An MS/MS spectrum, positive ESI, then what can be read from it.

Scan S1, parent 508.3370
508.339:100[C25H51NO7P+ precursor] 508.330:33 446.762:5 444.942:5 426.189:5 421.050:5 407.218:5[C19H36O7P+] 405.970:5 403.957:5 365.906:5 184.073:19[C5H15NO4P+] 88.116:5
What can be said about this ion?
Tentatively the lipid LPC 17:1 (C25H50NO7P, [M+H]+). Confidence 0.51. RT = 2.5 min

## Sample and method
Species: Homo sapiens
Preparation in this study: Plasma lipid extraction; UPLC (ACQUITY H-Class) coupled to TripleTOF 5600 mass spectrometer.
Sample: material: plasma
Study: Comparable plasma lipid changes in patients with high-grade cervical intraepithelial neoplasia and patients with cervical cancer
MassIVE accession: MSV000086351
